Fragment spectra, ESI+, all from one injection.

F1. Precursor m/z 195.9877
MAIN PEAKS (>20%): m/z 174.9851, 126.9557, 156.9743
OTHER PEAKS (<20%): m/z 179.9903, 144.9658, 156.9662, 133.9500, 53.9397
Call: Likely inorganic or metal-containing ion. Elutes at 135 s.

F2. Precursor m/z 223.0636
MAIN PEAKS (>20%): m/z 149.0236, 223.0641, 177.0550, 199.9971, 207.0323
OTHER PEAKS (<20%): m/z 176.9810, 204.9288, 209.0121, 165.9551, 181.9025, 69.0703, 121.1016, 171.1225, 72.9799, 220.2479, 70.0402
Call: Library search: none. No formula scored well. By mass alone: 70.0402 C2H4N3+, 69.0703 C5H9+. Elutes at 65 s.

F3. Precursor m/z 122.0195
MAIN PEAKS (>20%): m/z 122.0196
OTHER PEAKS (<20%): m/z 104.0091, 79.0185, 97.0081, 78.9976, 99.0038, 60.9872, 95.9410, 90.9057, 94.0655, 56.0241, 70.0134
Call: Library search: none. No formula scored well. Losses from the precursor: H2O to 104.0091. Elutes at 138 s.

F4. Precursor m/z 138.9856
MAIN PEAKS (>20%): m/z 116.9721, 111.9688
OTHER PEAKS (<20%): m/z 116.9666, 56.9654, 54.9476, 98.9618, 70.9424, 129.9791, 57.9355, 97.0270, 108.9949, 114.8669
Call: Likely inorganic or metal-containing ion. Elutes at 162 s.

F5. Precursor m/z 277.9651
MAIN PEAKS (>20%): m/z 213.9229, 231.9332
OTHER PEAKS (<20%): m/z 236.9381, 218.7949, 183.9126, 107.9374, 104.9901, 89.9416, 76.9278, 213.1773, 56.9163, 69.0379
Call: Likely inorganic or metal-containing ion. Elutes at 153 s.

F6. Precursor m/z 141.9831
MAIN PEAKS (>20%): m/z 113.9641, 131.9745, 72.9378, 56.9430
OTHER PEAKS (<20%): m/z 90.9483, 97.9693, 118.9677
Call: Likely inorganic or metal-containing ion. Elutes at 102 s.

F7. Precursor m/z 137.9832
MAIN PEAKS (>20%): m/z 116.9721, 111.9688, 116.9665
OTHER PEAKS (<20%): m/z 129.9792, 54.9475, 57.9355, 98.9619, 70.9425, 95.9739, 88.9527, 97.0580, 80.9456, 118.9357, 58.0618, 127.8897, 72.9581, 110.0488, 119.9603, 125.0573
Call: Likely inorganic or metal-containing ion. Elutes at 148 s.

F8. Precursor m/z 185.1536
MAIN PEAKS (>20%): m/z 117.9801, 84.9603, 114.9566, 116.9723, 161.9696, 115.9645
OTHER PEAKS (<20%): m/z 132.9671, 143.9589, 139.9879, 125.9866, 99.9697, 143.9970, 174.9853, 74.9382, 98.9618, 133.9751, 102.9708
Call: Likely inorganic or metal-containing ion. Elutes at 117 s.

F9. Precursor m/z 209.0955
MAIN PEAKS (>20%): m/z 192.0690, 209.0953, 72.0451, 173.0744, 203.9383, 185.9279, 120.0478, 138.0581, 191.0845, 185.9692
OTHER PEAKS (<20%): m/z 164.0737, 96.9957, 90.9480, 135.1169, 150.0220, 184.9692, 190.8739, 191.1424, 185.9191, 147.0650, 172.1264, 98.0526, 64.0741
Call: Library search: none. Candidate ion formulas, none certain: C7H17N2O3S+ 0.80. The first would be C7H16N2O3S as [M+H]+. Assuming C7H17N2O3S+: assigned ions: 192.0690 C7H14NO3S+, 191.0845 C7H15N2O2S+, 173.0744 C7H13N2OS+, 164.0737 C6H14NO2S+, 150.0220 C4H8NO3S+, 138.0581 C4H12NO2S+, 120.0478 C4H10NOS+, 96.9957 CH5O3S+, 72.0451 C3H6NO+. Losses from the precursor: NH3 to 192.0690, H2O to 191.0845, 2 H2O to 173.0744, CH3NO to 164.0737. Elutes at 105 s.

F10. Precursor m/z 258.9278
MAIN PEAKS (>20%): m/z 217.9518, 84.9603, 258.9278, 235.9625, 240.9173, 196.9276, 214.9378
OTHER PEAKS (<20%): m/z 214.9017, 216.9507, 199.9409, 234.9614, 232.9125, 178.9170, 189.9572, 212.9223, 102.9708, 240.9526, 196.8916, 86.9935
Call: Likely inorganic or metal-containing ion. Elutes at 163 s.

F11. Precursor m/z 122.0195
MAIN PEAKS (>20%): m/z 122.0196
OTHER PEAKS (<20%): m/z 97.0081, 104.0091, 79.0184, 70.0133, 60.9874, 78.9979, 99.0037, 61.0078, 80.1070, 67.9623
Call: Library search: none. No formula scored well. Losses from the precursor: H2O to 104.0091. Elutes at 84 s.

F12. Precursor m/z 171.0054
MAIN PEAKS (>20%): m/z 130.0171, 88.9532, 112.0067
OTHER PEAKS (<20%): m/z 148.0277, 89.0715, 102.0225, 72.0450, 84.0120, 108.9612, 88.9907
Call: Probably not a sample metabolite as such: calcium adduct ion, CaC2H8N2O3Na+. Elutes at 159 s.

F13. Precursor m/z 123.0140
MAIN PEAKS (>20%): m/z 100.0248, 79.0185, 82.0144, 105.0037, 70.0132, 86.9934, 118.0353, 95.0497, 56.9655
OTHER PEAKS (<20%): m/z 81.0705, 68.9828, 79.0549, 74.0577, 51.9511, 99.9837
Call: Probably not a sample metabolite as such: magnesium adduct ion, MgC2H6NO2Na+. Elutes at 158 s.

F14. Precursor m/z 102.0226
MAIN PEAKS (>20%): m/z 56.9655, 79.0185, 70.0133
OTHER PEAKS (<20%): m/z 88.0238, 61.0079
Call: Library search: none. No formula scored well. Losses from the precursor: C2H7N to 56.9655. Elutes at 158 s.

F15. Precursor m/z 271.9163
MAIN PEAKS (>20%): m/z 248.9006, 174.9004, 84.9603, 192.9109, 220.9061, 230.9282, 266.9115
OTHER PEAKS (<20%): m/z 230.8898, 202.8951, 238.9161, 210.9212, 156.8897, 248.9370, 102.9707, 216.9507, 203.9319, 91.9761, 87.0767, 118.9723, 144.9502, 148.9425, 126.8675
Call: Likely inorganic or metal-containing ion. Elutes at 160 s.

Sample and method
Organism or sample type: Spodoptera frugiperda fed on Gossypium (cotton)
Mass spectrometer: Q Exactive
Preparation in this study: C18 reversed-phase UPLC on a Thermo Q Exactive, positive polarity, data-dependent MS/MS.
Material: larval faeces
Method: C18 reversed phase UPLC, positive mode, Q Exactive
Dataset: Massive Cotton pos gutcontent faeces
